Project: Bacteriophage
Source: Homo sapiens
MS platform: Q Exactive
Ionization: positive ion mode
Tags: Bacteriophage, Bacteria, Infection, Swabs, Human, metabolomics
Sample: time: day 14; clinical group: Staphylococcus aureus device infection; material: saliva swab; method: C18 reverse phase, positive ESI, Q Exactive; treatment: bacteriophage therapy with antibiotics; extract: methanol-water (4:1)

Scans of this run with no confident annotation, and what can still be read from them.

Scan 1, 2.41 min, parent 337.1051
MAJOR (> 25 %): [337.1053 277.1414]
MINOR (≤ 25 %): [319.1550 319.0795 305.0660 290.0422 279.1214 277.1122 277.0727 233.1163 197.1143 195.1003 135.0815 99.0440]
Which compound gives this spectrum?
Ion formula C18H18NaO5+; adduct and structure open. Another ion of the same compound would help confirm this.

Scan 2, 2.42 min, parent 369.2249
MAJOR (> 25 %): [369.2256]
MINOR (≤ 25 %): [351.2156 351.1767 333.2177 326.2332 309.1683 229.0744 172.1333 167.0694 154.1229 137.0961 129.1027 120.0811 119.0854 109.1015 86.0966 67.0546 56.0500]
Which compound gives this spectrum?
Tentative composition C18H34NaO6+. A better scan would help confirm this.

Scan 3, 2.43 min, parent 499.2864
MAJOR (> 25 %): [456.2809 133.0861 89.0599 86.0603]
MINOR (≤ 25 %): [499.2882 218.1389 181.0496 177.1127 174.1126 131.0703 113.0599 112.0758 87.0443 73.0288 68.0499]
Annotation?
Tentative formulas, best first: C21H43N2O11+ 0.36. Losses from the precursor: HNCO to 456.2809. By mass alone: 133.0861 C6H13O3+, 112.0758 C6H10NO+, 89.0599 C4H9O2+, 87.0443 C4H7O2+, 86.0603 C4H8NO+, 68.0499 C4H6N+. Commonly read as 133.0861 (polyethylene glycol unit), 89.0599 (polyethylene glycol unit), though other structures fit.

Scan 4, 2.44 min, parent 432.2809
MAJOR (> 25 %): [133.0861 [C6H13O3+] 89.0599 [C4H9O2+]]
MINOR (≤ 25 %): [415.2544 [C18H39O10+ loss of NH3] 221.1389 177.1123 [C8H17O4+] 87.0443 [C4H7O2+]]
Identity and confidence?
[M+NH4]+ of C18H38O10, probably Nonaethylene glycol, OCCOCCOCCOCCOCCOCCOCCOCCOCCO. Likely class: Organooxygen compounds. (p = 0.88).
Structure candidates for C18H38O10 [M+NH4]+, most likely first: Nonaethylene glycol, OCCOCCOCCOCCOCCOCCOCCOCCOCCO: 0.88; none of these: 0.12

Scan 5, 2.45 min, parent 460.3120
MAJOR (> 25 %): [415.2542 [C18H39O10+ loss of C2H7N] 177.1125 [C8H17O4+] 133.0861 [C6H13O3+] 89.0599 [C4H9O2+]]
MINOR (≤ 25 %): [460.3130 [precursor] 371.2277 221.1392 [C10H21O5+] 87.0443 [C4H7O2+]]
Best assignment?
Tentatively PEG-10EO, CCOCCOCCOCCOCCOCCOCCOCCOCCOCCO (C20H42O10, [M+NH4]+). Likely class: Organooxygen compounds. (p = 0.55).
Structure candidates for C20H42O10 [M+NH4]+, most likely first: PEG-10EO, CCOCCOCCOCCOCCOCCOCCOCCOCCOCCO: 0.55; none of these: 0.45

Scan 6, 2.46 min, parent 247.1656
MAJOR (> 25 %): [247.1656 [precursor] 189.0913 172.1334 [C9H18NO2+ loss of C2H5NO2] 154.1228 [C9H16NO+ loss of C2H7NO3] 85.0399 [C3H5N2O+] 72.0448 [C3H6NO+]]
MINOR (≤ 25 %): [197.1288 [C10H17N2O2+ loss of CH6O2] 155.1068 [C9H15O2+ loss of C2H8N2O2] 115.0503 [C4H7N2O2+] 103.0504 [C3H7N2O2+] 98.0238 [C4H4NO2+] 95.0856 [C7H11+] 87.0443 83.0859 [C6H11+] 74.0604 [C3H8NO+] 73.0288 [C3H5O2+] 61.0401 60.0449 [C2H6NO+]]
What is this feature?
Tentative composition C11H23N2O4+. (p = 0.88)

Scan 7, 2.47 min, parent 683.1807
MAJOR (> 25 %): [683.1793 [precursor] 177.0159 [C7H6NaO4+]]
MINOR (≤ 25 %): [620.4766 612.8143 521.1249 421.2004 398.3972 365.0857 [C15H18NaO9+] 341.0848 [C13H18NaO9+] 265.7822 220.0351 [C9H9NaO5+•] 172.8604 125.8995 104.1072 76.8763 61.9091]
Annotation?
Ion C28H36NaO18+, likely [M+Na]+ of C28H36O18; structure open. Likely class: Tannins. (p = 0.85).
Structure candidates for C28H36O18 [M+Na]+, most likely first: COc1cc(C(=O)OCC2OC(Oc3cc(O)c(OC4OC(CO)C(O)C(O)C4O)c(OC)c3)C(O)C(O)C2O)cc(OC)c1O (in silico): 0.14; COc1cc(C(=O)OCC2OC(Oc3c(O)cc(OC4OC(CO)C(O)C(O)C4O)cc3OC)C(O)C(O)C2O)cc(OC)c1O (in silico): 0.03; none of these: 0.83

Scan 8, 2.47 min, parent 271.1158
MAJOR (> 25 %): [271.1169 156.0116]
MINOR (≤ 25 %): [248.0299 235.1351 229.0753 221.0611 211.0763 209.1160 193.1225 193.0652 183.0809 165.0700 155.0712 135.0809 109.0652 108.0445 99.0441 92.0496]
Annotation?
By mass alone: 135.0809 C9H11O+, 108.0445 C6H6NO+, 99.0441 C5H7O2+, 92.0496 C6H6N+.

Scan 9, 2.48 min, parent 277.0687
MAJOR (> 25 %): [277.0689 [precursor] 129.0524 [C4H10NaO3+]]
MINOR (≤ 25 %): [259.0925]
Which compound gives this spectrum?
Tentatively 2-[2-(2-hydroxyethoxy)ethoxycarbonyl]benzoic acid, O=C(O)c1ccccc1C(=O)OCCOCCO (C12H14O6, [M+Na]+). Likely class: Benzene and substituted derivatives. (p = 0.55).
Structure candidates for C12H14O6 [M+Na]+, most likely first: 2-[2-(2-hydroxyethoxy)ethoxycarbonyl]benzoic acid, O=C(O)c1ccccc1C(=O)OCCOCCO: 0.55; none of these: 0.45

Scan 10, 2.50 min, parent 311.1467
MAJOR (> 25 %): [311.1472 [precursor]]
MINOR (≤ 25 %): [293.1748 293.1377 251.1261 [C12H20NaO4+ loss of C2H4O2] 249.1463 [C13H22NaO3+ loss of CH2O3] 225.1123 [C12H17O4+ loss of C2H7NaO2] 223.0944 [C10H16NaO4+ loss of C4H8O2] 153.0918 [C9H13O2+] 127.1118 [C8H15O+] 127.0754 [C7H11O2+] 125.0964 [C8H13O+] 123.0809 [C8H11O+] 109.0650 [C7H9O+] 107.0855 [C8H11+] 99.0441 [C5H7O2+] 93.0700 [C7H9+] 71.0495 [C4H7O+] 69.0337 [C4H5O+]]
What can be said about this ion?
Ion C14H24NaO6+, likely [M+Na]+ of C14H24O6; structure open. (p = 0.73)

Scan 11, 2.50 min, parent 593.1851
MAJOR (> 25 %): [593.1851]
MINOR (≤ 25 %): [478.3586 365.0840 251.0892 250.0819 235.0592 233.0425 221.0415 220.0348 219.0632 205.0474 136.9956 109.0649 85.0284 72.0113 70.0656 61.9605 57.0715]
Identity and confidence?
By mass alone: 109.0649 C7H9O+, 85.0284 C4H5O2+, 70.0656 C4H8N+.

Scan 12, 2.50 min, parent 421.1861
MAJOR (> 25 %): [347.1495 [C19H23O6+ loss of C3H6O2] 346.1419 [C19H22O6+•] 301.1080 [C17H17O5+] 181.0862 [C10H13O3+] 175.0757 [C11H11O2+] 167.0705 [C9H11O3+] 147.0443 [C9H7O2+]]
MINOR (≤ 25 %): [421.1881 [precursor] 332.1245 329.1389 [C19H21O5+ loss of C3H8O3] 271.0979 269.0813 157.0654 [C11H9O+] 153.0549 [C8H9O3+] 149.0600 [C9H9O2+] 137.0597 [C8H9O2+] 121.0648 [C8H9O+] 107.0493 [C7H7O+]]
Which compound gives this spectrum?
Ion C22H29O8+, likely [M+H]+ of C22H28O8; structure open. (p = 0.84)

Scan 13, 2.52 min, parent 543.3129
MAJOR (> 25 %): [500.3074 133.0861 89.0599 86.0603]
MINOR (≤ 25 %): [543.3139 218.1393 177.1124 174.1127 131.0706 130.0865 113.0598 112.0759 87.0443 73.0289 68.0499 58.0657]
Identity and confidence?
Tentative formulas, best first: C23H47N2O12+ 0.38. Losses from the precursor: HNCO to 500.3074. By mass alone: 133.0861 C6H13O3+, 112.0759 C6H10NO+, 89.0599 C4H9O2+, 87.0443 C4H7O2+, 86.0603 C4H8NO+, 68.0499 C4H6N+. Commonly read as 133.0861 (polyethylene glycol unit), 89.0599 (polyethylene glycol unit), though other structures fit.

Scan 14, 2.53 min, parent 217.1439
MAJOR (> 25 %): [217.1434 [precursor] 155.0705 [C8H11O3+ loss of C3H10O] 125.0963 [C8H13O+ loss of C3H8O3] 107.0857 [C8H11+] 97.1014 [C7H13+] 83.0858 [C6H11+] 79.0546 [C6H7+] 57.0341 [C3H5O+] 55.0548 [C4H7+]]
MINOR (≤ 25 %): [199.0636 173.0816 [C8H13O4+ loss of C3H8] 143.1067 [C8H15O2+ loss of C3H6O2] 121.0650 [C8H9O+ loss of C3H12O3] 111.0442 [C6H7O2+] 83.0495 [C5H7O+] 81.0702 [C6H9+] 69.0703 [C5H9+] 67.0547 [C5H7+]]
What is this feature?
A weak lead: MG 8:0;O, C11H22O5, [M+H-H2O]+. (p = 0.78)

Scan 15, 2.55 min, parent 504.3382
MAJOR (> 25 %): [133.0861 [C6H13O3+] 89.0599 [C4H9O2+]]
MINOR (≤ 25 %): [504.3372 [precursor] 459.2800 [C20H43O11+ loss of C2H7N] 221.1390 177.1124 [C8H17O4+] 131.0704 87.0443 [C4H7O2+]]
Identity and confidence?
Tentatively CCOCCOCCOCCOCCOCCOCCOCCOCCOCCOCCO (C22H46O11, [M+NH4]+). Likely class: Organooxygen compounds. (p = 0.64).
Structure candidates for C22H46O11 [M+NH4]+, most likely first: CCOCCOCCOCCOCCOCCOCCOCCOCCOCCOCCO: 0.64; OCCOCCOCCOCCOCCCCOCCOCCOCCOCCOCCO: 0.03; none of these: 0.33

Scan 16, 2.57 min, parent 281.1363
MAJOR (> 25 %): [281.1364 [precursor]]
MINOR (≤ 25 %): [263.1269 245.1160 235.1323 223.0952 [C10H16NaO4+ loss of C3H6O] 221.1158 [C11H18NaO3+ loss of C2H4O2] 221.0784 [C10H14NaO4+ loss of C3H8O] 203.1065 195.1015 [C11H15O3+ loss of C2H7NaO2] 177.0909 165.0889 [C8H14NaO2+] 139.0367 [C5H8NaO3+] 135.0806 [C9H11O+] 125.0965 [C8H13O+] 109.0650 [C7H9O+] 107.0855 [C8H11+] 99.0442 [C5H7O2+] 71.0495 [C4H7O+]]
What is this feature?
Ion C13H22NaO5+, likely [M+Na]+ of C13H22O5; structure open. (p = 0.73)

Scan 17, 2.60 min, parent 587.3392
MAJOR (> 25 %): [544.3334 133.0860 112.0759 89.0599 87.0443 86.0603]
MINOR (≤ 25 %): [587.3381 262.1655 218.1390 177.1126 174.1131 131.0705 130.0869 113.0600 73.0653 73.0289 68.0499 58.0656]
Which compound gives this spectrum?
Tentative formulas, best first: C25H51N2O13+ 0.22. Losses from the precursor: HNCO to 544.3334. By mass alone: 133.0860 C6H13O3+, 112.0759 C6H10NO+, 89.0599 C4H9O2+, 87.0443 C4H7O2+, 86.0603 C4H8NO+, 73.0289 C3H5O2+, 68.0499 C4H6N+. Commonly read as 133.0860 (polyethylene glycol unit), 89.0599 (polyethylene glycol unit), though other structures fit.

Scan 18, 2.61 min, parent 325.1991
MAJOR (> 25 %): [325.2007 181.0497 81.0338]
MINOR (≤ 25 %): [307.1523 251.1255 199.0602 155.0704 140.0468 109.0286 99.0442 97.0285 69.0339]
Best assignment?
Tentative composition C16H30NaO5+. A better scan would help confirm this.

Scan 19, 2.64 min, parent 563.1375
MAJOR (> 25 %): [563.1370 [precursor] 365.0848 [C15H18NaO9+]]
MINOR (≤ 25 %): [503.1547 427.2578 381.1966 351.1234 336.2505 221.0424 [C9H10NaO5+] 220.0348 205.0473 [C9H10NaO4+] 181.0493 [C9H9O4+] 167.0698 [C9H11O3+] 160.7953 134.0326 133.0857 [C6H13O3+] 103.0392 [C4H7O3+] 87.0443 [C4H7O2+] 50.0537]
Best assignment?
[M+Na]+ of C24H28O14; a weak lead is COc1cc(C(=O)OCC2OC(Oc3c(OC)cc(C(=O)O)cc3OC)C(O)C(O)C2O)cc(OC)c1O or something close to it. Likely class: Tannins. (p = 0.59).
Structure candidates for C24H28O14 [M+Na]+, most likely first: COc1cc(C(=O)OCC2OC(Oc3c(OC)cc(C(=O)O)cc3OC)C(O)C(O)C2O)cc(OC)c1O: 0.59; COc1cc(C(=O)OCC2OC(OC(=O)c3cc(OC)c(O)c(OC)c3)C(O)C(O)C2O)cc(OC)c1O: 0.12; none of these: 0.29

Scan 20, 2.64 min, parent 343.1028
MAJOR (> 25 %): [181.0498 [C9H9O4+]]
MINOR (≤ 25 %): [325.0922 [C15H17O8+ loss of H2O] 199.0603 [C9H11O5+] 155.0704 [C8H11O3+] 140.0469 109.0286 [C6H5O2+] 85.0286 [C4H5O2+] 81.0338 [C5H5O+] 69.0339]
What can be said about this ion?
[M+H-H2O]+ of C15H20O10; a weak lead is COc1cc(C(=O)OCC2OC(O)C(O)C(O)C2O)cc(OC)c1O or something close to it. Likely class: Tannins. (p = 0.59).
Structure candidates for C15H20O10 [M+H-H2O]+, most likely first: COc1cc(C(=O)OCC2OC(O)C(O)C(O)C2O)cc(OC)c1O: 0.59; Benzoic acid + 1O, 2MeO, O-Hex, COc1cc(C(=O)OC2OC(CO)C(O)C(O)C2O)cc(OC)c1O: 0.05; none of these: 0.36

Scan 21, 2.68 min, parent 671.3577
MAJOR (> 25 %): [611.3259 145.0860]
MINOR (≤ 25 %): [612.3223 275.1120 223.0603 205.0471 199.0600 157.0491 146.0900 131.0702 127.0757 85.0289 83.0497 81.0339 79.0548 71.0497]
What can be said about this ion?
By mass alone: 145.0860 C7H13O3+, 127.0757 C7H11O2+, 71.0497 C4H7O+.

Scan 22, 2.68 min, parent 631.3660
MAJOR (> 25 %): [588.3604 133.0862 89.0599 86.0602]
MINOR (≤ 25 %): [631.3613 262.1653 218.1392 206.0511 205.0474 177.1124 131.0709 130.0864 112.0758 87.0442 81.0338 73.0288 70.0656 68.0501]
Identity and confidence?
Losses from the precursor: HNCO to 588.3604. By mass alone: 133.0862 C6H13O3+, 112.0758 C6H10NO+, 89.0599 C4H9O2+, 87.0442 C4H7O2+, 86.0602 C4H8NO+, 81.0338 C5H5O+, 73.0288 C3H5O2+, 70.0656 C4H8N+, 68.0501 C4H6N+. Commonly read as 133.0862 (polyethylene glycol unit), 89.0599 (polyethylene glycol unit), though other structures fit.

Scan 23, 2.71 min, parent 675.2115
MAJOR (> 25 %): [632.3861 513.1592 [C21H30NaO13+] 133.0861 [C6H13O3+] 112.0758 89.0599 [C4H9O2+] 86.0602]
MINOR (≤ 25 %): [675.2126 [precursor] 357.1165 [C14H22NaO9+] 341.0845 [C13H18NaO9+] 255.0863 [C12H15O6+] 213.0738 [C8H14NaO5+] 177.1129 [C8H17O4+] 169.0475 [C6H10NaO4+] 113.0598 [C6H9O2+] 87.0443 [C4H7O2+] 83.0494 [C5H7O+] 73.0288 [C3H5O2+] 68.0499]
Best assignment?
Ion C27H40NaO18+, likely [M+Na]+ of C27H40O18; structure open. A better scan would help confirm this. (p = 0.88)

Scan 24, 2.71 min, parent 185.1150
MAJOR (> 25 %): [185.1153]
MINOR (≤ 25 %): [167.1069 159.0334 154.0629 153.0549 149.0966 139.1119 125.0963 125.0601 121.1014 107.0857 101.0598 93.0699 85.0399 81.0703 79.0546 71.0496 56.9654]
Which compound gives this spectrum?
By mass alone: 125.0601 C7H9O2+.

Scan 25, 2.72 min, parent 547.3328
MAJOR (> 25 %): [133.0861 [C6H13O3+] 89.0599 [C4H9O2+]]
MINOR (≤ 25 %): [177.1125 [C8H17O4+] 87.0443 [C4H7O2+]]
Which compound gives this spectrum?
Tentatively dodecaethylene glycol, OCCOCCOCCOCCOCCOCCOCCOCCOCCOCCOCCOCCO (C24H50O13, [M+H]+). Likely class: Organooxygen compounds. (p = 0.61).
Structure candidates for C24H50O13 [M+H]+, most likely first: dodecaethylene glycol, OCCOCCOCCOCCOCCOCCOCCOCCOCCOCCOCCOCCO: 0.61; none of these: 0.39
